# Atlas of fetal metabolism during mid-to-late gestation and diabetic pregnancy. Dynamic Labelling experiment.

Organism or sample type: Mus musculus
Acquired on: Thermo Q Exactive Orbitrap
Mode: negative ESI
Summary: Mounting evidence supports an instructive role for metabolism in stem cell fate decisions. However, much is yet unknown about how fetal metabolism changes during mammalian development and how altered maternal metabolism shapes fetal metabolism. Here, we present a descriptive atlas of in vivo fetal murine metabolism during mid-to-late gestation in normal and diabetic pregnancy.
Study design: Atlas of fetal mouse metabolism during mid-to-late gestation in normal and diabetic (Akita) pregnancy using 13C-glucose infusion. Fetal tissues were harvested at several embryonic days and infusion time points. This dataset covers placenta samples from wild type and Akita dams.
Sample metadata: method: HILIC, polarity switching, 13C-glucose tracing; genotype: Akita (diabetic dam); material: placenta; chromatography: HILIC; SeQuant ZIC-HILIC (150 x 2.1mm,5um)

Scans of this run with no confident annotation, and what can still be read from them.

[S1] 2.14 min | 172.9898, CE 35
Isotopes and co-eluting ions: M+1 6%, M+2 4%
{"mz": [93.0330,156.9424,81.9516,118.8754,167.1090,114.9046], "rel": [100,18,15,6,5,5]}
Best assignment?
Composition C6H5O4S-; not identified further. A better scan would help confirm this. Some main peaks are unassigned, so the spectrum may be mixed.

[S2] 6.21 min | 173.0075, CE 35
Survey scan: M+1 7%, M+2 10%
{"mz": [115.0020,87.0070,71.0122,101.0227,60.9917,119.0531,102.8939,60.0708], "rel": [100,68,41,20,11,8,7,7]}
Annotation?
C6H5O6-; most likely C6H6O6 as [M-H]-. No structure assigned. Some main peaks are unassigned, so the spectrum may be mixed.

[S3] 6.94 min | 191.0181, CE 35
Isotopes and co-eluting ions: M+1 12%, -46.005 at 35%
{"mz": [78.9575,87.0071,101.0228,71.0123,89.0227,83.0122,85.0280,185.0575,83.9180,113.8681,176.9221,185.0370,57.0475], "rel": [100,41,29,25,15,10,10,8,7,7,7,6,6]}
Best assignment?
Best ion formula, uncertain: C6H7O7-. Some main peaks are unassigned, so the spectrum may be mixed.

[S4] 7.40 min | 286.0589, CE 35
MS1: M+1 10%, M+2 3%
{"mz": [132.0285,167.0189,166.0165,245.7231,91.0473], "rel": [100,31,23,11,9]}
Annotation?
Best ion formula, uncertain: C8H16NO8S-. A better scan would help confirm this.

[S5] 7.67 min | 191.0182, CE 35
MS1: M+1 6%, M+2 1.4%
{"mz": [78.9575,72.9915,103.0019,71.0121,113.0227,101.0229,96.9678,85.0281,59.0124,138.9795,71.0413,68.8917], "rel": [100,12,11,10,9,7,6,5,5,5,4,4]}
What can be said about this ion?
Composition C6H7O7-; not identified further. A better scan would help confirm this. Some main peaks are unassigned, so the spectrum may be mixed.

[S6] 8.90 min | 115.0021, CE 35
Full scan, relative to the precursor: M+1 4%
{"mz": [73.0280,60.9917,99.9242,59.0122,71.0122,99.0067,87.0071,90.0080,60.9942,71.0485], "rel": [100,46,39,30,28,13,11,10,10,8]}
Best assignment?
Precursor loses CO to 87.0071, CO2 to 71.0122. Formula: undetermined. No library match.

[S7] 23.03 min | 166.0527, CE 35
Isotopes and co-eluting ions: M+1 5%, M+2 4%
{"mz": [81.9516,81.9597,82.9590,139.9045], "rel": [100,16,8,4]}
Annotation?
Likely inorganic or metal-containing ion. (p = 0.80)
